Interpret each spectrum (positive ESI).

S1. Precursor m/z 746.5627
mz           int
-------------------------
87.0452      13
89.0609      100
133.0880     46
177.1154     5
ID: Ion formula probably C37H80NO13+. The call may need more than this one scan. Eluted at 848 s.

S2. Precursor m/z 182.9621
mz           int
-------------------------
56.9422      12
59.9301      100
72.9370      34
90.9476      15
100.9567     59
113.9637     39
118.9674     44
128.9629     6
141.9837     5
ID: Reads as inorganic or metal-containing ion. (p = 0.80). Eluted at 867 s.

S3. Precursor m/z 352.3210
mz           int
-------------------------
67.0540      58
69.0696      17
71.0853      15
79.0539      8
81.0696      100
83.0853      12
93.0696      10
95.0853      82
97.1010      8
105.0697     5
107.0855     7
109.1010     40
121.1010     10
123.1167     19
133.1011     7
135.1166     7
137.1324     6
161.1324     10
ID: Ion C22H42NO2+, likely [M+NH4]+ of C22H38O2; structure open. Likely class: Fatty Acyls. (p = 0.88). Eluted at 847 s.
Annotated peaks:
- 67.0540 C5H7+
- 69.0696 C5H9+
- 71.0853 C5H11+
- 79.0539 C6H7+
- 81.0696 C6H9+
- 83.0853 C6H11+
- 93.0696 C7H9+
- 95.0853 C7H11+
- 97.1010 C7H13+
- 105.0697 C8H9+
- 107.0855 C8H11+
- 109.1010 C8H13+
- 121.1010 C9H13+
- 123.1167 C9H15+
- 133.1011 C10H13+
- 135.1166 C10H15+
- 137.1324 C10H17+
- 161.1324 C12H17+

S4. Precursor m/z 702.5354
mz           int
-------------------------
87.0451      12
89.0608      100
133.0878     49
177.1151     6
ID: Ion formula probably C35H76NO12+. Eluted at 856 s.

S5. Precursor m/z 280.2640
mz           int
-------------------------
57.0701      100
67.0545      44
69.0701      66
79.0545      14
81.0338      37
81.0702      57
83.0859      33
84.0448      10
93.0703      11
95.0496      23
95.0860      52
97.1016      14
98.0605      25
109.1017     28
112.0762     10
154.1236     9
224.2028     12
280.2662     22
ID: A weak lead: FA 14:2 amide of isobutylamine, C18H33NO, [M+H]+. (p = 0.67). Eluted at 852 s.
Annotated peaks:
- 57.0701 C4H9+
- 67.0545 C5H7+
- 69.0701 C5H9+
- 79.0545 C6H7+
- 81.0338 C5H5O+
- 81.0702 C6H9+
- 83.0859 C6H11+
- 84.0448 C4H6NO+
- 93.0703 C7H9+
- 95.0496 C6H7O+
- 95.0860 C7H11+
- 97.1016 C7H13+
- 98.0605 C5H8NO+
- 109.1017 C8H13+
- 112.0762 C6H10NO+
- 280.2662 precursor

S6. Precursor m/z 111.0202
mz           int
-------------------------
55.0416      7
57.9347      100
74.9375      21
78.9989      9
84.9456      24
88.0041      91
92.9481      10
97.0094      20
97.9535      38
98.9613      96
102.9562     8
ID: Reads as inorganic or metal-containing ion. (p = 0.80). Eluted at 842 s.

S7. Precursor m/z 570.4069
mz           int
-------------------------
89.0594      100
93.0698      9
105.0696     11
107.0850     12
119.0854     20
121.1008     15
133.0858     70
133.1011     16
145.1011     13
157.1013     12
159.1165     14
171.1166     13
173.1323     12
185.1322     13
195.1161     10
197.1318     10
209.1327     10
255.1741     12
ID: Fragments with one fitting formula: 173.1323 C13H17+, 171.1166 C13H15+, 159.1165 C12H15+, 157.1013 C12H13+, 145.1011 C11H13+, 133.1011 C10H13+, 133.0858 C6H13O3+, 121.1008 C9H13+, 119.0854 C9H11+, 107.0850 C8H11+, 105.0696 C8H9+, 93.0698 C7H9+, 89.0594 C4H9O2+. Often a marker: 133.0858 (polyethylene glycol unit), 89.0594 (polyethylene glycol unit); isomers are possible. No formula scored well. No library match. Eluted at 846 s.

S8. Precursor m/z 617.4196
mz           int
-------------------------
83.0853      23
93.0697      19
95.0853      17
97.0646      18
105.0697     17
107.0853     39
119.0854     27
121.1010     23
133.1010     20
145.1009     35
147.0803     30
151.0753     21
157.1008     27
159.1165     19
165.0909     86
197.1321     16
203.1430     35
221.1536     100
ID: Ion formula probably C40H57O5+. Likely class: Prenol lipids. (p = 0.88). Eluted at 877 s.
Annotated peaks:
- 83.0853 C6H11+
- 93.0697 C7H9+
- 95.0853 C7H11+
- 97.0646 C6H9O+
- 105.0697 C8H9+
- 107.0853 C8H11+
- 119.0854 C9H11+
- 121.1010 C9H13+
- 133.1010 C10H13+
- 145.1009 C11H13+
- 147.0803 C10H11O+
- 151.0753 C9H11O2+
- 157.1008 C12H13+
- 159.1165 C12H15+
- 165.0909 C10H13O2+
- 197.1321 C15H17+
- 203.1430 C14H19O+
- 221.1536 C14H21O2+

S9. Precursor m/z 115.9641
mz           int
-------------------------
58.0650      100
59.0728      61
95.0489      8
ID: No formula scored well. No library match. Eluted at 858 s.

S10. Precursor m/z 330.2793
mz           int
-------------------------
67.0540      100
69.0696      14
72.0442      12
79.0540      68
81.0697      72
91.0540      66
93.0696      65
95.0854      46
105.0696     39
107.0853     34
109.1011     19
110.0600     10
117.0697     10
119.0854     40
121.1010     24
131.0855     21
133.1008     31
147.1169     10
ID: Composition C22H36NO+; not identified further. (p = 0.99). Eluted at 845 s.
Annotated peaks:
- 67.0540 C5H7+
- 69.0696 C5H9+
- 72.0442 C3H6NO+
- 79.0540 C6H7+
- 81.0697 C6H9+
- 91.0540 C7H7+
- 93.0696 C7H9+
- 95.0854 C7H11+
- 105.0696 C8H9+
- 107.0853 C8H11+
- 109.1011 C8H13+
- 110.0600 C6H8NO+
- 117.0697 C9H9+
- 119.0854 C9H11+
- 121.1010 C9H13+
- 131.0855 C10H11+
- 133.1008 C10H13+
- 147.1169 C11H15+

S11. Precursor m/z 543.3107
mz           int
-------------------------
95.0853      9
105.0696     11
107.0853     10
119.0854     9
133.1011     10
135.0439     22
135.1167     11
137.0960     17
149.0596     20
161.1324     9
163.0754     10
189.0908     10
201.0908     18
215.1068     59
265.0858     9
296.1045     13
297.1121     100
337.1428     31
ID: Ranked ion formulas (unconfirmed): C35H43O5+ (100% of fragment height). Assuming C35H43O5+: fragments: 337.1428 C21H21O4+, 297.1121 C18H17O4+, 265.0858 C17H13O3+, 215.1068 C14H15O2+, 201.0908 C13H13O2+, 189.0908 C12H13O2+, 163.0754 C10H11O2+, 161.1324 C12H17+, 149.0596 C9H9O2+, 137.0960 C9H13O+, 135.1167 C10H15+, 135.0439 C8H7O2+, 133.1011 C10H13+, 119.0854 C9H11+, 107.0853 C8H11+, 105.0696 C8H9+, 95.0853 C7H11+. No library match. Eluted at 844 s.

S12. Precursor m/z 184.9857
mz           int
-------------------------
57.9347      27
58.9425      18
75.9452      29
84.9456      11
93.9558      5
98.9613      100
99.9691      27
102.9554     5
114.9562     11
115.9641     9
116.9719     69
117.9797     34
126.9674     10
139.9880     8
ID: Reads as inorganic or metal-containing ion. (p = 0.80). Eluted at 876 s.

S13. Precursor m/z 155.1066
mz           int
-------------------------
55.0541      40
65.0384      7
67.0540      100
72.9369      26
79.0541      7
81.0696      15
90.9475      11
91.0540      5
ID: Ion C9H15O2+, likely [M+H]+ of C9H14O2; structure open. (p = 0.86). Eluted at 874 s.
Annotated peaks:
- 55.0541 C4H7+
- 65.0384 C5H5+
- 67.0540 C5H7+
- 79.0541 C6H7+
- 81.0696 C6H9+
- 91.0540 C7H7+

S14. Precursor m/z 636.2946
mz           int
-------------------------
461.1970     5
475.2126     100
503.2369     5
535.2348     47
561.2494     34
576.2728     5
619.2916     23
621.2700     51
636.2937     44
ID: Ranked ion formulas (unconfirmed): C31H46N3O9S+ (89% of fragment height); C39H42NO7+ (83% of fragment height). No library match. Eluted at 852 s.

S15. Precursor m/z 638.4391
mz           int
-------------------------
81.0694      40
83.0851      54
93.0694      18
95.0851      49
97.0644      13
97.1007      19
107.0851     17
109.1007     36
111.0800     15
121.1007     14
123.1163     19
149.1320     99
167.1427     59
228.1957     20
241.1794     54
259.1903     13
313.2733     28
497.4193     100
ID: A weak lead: PE 27:0;O, C32H64NO9P, [M+H]+. (p = 0.78). Eluted at 877 s.
Annotated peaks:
- 81.0694 C6H9+
- 83.0851 C6H11+
- 93.0694 C7H9+
- 95.0851 C7H11+
- 97.0644 C6H9O+
- 97.1007 C7H13+
- 107.0851 C8H11+
- 109.1007 C8H13+
- 111.0800 C7H11O+
- 121.1007 C9H13+
- 123.1163 C9H15+
- 149.1320 C11H17+
- 167.1427 C11H19O+
- 228.1957 C13H26NO2+
- 241.1794 C14H25O3+
- 259.1903 C14H27O4+
- 313.2733 C19H37O3+
- 497.4193 C30H57O5+

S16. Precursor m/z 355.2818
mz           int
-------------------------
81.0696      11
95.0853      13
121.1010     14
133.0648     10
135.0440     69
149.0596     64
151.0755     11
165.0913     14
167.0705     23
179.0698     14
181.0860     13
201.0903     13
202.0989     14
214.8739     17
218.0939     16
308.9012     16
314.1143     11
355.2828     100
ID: Fragments with one fitting formula: 151.0755 C9H11O2+, 121.1010 C9H13+, 95.0853 C7H11+, 81.0696 C6H9+. No formula scored well. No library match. Eluted at 861 s.

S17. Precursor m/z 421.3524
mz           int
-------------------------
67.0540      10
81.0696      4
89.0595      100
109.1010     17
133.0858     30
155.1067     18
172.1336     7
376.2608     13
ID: Ion C23H49O6+, likely [M+H]+ of C23H48O6; structure open. Likely class: Organooxygen compounds. (p = 0.83). Eluted at 861 s.
Annotated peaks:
- 67.0540 C5H7+
- 81.0696 C6H9+
- 109.1010 C8H13+
- 155.1067 C9H15O2+
Ranked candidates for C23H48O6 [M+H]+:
- 2-[2-[2-[2-(2-tridecoxyethoxy)ethoxy]ethoxy]ethoxy]ethanol, CCCCCCCCCCCCCOCCOCCOCCOCCOCCO 0.24
- none of these 0.76

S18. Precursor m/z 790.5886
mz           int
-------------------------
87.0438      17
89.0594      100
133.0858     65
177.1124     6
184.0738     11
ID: Ion formula probably C39H84NO14+. (p = 0.58). Eluted at 852 s.
Annotated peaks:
- 87.0438 C4H7O2+
- 89.0594 C4H9O2+
- 133.0858 C6H13O3+
- 177.1124 C8H17O4+
Ranked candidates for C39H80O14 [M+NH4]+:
- CCCCCCCCCCCCCOCCOCCOCCOCCOCCOCCOCCOCCOCCOCCOCCOCCOCCO 0.47
- none of these 0.53

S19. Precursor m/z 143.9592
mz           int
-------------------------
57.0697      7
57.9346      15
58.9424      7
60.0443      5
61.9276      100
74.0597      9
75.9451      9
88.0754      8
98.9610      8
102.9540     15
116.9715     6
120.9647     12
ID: Reads as inorganic or metal-containing ion. (p = 0.80). Eluted at 863 s.

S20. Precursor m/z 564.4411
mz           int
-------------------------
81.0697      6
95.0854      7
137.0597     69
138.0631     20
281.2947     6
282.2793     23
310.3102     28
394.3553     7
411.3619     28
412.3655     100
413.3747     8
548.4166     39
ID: Ion formula probably C37H58NO3+. This scan alone may not settle the call. Much of the strong signal is not assigned to this ion. Eluted at 847 s.

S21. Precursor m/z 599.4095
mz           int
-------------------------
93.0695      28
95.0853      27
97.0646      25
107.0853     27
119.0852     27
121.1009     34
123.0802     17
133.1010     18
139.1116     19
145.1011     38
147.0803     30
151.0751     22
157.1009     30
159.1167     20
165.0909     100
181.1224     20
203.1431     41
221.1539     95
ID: Ion formula probably C40H55O4+. (p = 0.81). Eluted at 877 s.
Annotated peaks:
- 93.0695 C7H9+
- 95.0853 C7H11+
- 97.0646 C6H9O+
- 107.0853 C8H11+
- 119.0852 C9H11+
- 121.1009 C9H13+
- 123.0802 C8H11O+
- 133.1010 C10H13+
- 139.1116 C9H15O+
- 145.1011 C11H13+
- 147.0803 C10H11O+
- 151.0751 C9H11O2+
- 157.1009 C12H13+
- 159.1167 C12H15+
- 165.0909 C10H13O2+
- 181.1224 C11H17O2+
- 203.1431 C14H19O+
- 221.1539 C14H21O2+

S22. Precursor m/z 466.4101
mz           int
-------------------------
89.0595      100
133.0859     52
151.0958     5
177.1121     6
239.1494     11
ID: Ion C25H56NO6+, likely [M+NH4]+ of C25H52O6; structure open. (p = 0.86). Eluted at 860 s.
Annotated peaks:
- 151.0958 C6H15O4+
- 239.1494 C10H23O6+
Ranked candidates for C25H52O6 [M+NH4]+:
- CCCCCCCCCCCCCCCOCCOCCOCCOCCOCCO 0.29
- CCCCCCCCCCCCCC(C)OCCOCCOCCOCCOCCO (in silico) 0.06
- none of these 0.65

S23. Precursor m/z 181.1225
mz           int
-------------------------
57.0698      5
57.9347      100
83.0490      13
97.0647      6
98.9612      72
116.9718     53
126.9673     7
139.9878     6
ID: Ion formula probably C11H17O2+. The call may need more than this one scan. Much of the strong signal is not assigned to this ion. Eluted at 842 s.

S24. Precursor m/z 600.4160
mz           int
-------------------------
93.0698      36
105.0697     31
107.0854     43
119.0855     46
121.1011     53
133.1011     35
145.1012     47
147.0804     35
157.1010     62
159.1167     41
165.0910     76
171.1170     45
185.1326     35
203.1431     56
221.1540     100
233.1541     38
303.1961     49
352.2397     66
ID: Fragments with one fitting formula: 171.1170 C13H15+, 165.0910 C10H13O2+, 159.1167 C12H15+, 157.1010 C12H13+, 145.1012 C11H13+, 133.1011 C10H13+, 121.1011 C9H13+, 119.0855 C9H11+, 107.0854 C8H11+, 105.0697 C8H9+, 93.0698 C7H9+. No formula scored well. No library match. Eluted at 854 s.

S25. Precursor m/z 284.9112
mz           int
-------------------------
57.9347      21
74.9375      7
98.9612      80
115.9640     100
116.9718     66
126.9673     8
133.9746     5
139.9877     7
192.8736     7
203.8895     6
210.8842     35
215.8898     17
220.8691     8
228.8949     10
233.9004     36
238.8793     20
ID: Reads as inorganic or metal-containing ion. (p = 0.80). Eluted at 868 s.

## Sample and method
Organism or sample type: Piper
Acquired on: Orbitrap ID-X
Preparation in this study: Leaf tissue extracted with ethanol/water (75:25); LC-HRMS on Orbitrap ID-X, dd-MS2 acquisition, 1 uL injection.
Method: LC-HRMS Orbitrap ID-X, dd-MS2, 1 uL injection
Extract: ethanol/water 75:25
Material: leaf
Dataset: Piper Plants LC-HRMS Screening
Tags: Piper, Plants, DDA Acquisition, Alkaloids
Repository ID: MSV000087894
